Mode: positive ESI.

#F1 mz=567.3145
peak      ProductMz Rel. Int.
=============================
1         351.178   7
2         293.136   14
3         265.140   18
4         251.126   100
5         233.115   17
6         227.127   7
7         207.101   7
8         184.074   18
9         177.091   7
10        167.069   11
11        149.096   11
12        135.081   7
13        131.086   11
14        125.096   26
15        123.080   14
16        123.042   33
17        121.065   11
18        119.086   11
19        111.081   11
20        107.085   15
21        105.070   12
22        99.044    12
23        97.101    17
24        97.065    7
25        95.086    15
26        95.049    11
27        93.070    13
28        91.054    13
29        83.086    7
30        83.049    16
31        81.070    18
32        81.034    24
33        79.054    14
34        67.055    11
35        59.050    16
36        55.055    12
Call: Ion formula probably C28H48NaO10+. This spectrum alone may not be enough to confirm it. Retention 4.8 min.

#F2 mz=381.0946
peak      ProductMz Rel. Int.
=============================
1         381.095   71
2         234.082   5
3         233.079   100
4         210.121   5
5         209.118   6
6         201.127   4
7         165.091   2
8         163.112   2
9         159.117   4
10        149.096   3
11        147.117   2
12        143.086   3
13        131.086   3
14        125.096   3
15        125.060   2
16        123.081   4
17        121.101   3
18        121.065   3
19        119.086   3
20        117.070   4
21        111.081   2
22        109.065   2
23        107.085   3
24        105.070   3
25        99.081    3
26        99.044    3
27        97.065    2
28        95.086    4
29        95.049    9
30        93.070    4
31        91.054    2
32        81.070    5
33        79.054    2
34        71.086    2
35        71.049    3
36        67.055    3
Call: Low-mass fragments fit 95.049 C6H7O+. Ranked ion formulas (unconfirmed): C19H18NaO7+ 0.20. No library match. Retention 4.8 min.

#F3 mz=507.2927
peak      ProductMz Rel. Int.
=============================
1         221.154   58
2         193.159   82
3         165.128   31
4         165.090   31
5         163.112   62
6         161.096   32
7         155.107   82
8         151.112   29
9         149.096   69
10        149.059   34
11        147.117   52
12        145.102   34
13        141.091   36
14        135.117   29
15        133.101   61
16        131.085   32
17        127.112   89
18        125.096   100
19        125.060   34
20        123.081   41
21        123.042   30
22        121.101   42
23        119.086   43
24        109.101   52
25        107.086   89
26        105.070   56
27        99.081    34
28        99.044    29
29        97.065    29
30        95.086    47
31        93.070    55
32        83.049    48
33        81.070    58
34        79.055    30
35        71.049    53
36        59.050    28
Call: Low-mass fragments fit 163.112 C11H15O+, 155.107 C9H15O2+, 149.096 C10H13O+, 127.112 C8H15O+, 107.086 C8H11+. Ranked ion formulas (unconfirmed): C28H43O8+ 0.26. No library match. Retention 4.8 min.

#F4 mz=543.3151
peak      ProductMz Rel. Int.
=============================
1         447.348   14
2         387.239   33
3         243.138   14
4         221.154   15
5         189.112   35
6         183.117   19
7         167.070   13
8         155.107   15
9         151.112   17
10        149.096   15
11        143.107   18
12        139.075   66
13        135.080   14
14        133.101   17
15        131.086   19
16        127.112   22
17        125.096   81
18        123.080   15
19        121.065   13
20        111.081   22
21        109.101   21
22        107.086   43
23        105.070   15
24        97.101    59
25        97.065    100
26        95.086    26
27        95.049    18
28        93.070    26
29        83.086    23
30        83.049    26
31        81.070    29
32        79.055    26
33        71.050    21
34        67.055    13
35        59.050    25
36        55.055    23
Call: Low-mass fragments fit 107.086 C8H11+, 97.101 C7H13+, 97.065 C6H9O+, 81.070 C6H9+, 79.055 C6H7+. Ranked ion formulas (unconfirmed): C28H47O10+ 0.78. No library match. Retention 4.8 min.

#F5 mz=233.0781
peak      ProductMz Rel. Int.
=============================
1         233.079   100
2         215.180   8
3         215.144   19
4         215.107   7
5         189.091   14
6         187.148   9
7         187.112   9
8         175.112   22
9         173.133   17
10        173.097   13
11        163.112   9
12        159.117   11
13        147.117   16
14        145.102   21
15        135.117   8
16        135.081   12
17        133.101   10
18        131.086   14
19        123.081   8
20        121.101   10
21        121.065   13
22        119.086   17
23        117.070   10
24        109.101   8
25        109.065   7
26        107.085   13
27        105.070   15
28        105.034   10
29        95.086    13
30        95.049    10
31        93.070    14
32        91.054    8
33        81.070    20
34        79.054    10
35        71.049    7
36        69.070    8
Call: Ion formula probably C11H14NaO4+. Retention 4.8 min.

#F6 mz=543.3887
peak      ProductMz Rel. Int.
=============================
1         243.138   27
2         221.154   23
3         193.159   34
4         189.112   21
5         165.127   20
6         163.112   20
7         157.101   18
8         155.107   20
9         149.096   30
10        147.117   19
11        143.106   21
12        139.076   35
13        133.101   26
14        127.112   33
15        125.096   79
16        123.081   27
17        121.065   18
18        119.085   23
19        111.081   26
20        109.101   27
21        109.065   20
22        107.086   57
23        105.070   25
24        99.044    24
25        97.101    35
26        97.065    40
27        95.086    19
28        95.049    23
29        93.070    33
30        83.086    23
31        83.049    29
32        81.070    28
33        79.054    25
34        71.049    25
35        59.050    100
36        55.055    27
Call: Ion formula probably C30H55O8+. Retention 4.8 min.
Possible structures for C30H54O8 [M+H]+ (probability): CC(C)(O)C1CCC(C)(C2CCC(C)(C(O)CCC(O)C3(C)CCC(C4(C)CCC(C(C)(C)O)O4)O3)O2)O1, p=7%; CC(C)(O)C1CCC(C)(C(O)CCC(C)(O)C2CCC3OC(C4(C)CCC(C(C)(C)O)O4)CCC3(C)O2)O1 (in silico), p=7%; something else, p=86%

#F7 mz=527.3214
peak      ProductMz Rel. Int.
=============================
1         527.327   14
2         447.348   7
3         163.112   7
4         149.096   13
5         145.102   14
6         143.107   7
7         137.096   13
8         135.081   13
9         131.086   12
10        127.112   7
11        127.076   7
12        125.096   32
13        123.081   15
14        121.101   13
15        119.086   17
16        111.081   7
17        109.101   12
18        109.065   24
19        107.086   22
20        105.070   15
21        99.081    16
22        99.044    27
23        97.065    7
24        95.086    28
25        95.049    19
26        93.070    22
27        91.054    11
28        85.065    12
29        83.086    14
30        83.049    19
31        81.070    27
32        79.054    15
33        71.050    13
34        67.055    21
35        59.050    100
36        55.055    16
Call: Likely formula C28H46O9 ([M+H]+, ion C28H47O9+). Retention 4.8 min.

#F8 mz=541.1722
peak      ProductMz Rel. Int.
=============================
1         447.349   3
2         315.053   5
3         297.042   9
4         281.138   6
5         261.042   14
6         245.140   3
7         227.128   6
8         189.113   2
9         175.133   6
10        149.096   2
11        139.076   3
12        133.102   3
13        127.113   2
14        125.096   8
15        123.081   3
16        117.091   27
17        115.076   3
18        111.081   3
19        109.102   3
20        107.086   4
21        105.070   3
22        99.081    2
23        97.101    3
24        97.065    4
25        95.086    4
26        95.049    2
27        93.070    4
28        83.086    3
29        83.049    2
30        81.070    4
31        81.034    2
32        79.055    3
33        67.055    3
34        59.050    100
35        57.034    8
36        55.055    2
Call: Low-mass fragments fit 117.091 C6H13O2+, 59.050 C3H7O+, 57.034 C3H5O+. Ranked ion formulas (unconfirmed): C25H33O11S+ 0.21. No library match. Retention 4.8 min.

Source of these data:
Instrument: Q Exactive
Study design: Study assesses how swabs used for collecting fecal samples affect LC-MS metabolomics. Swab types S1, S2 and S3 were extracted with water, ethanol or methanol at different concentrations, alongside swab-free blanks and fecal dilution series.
Method: C18 RP-UHPLC Q Exactive positive
Run type: blank
Dataset: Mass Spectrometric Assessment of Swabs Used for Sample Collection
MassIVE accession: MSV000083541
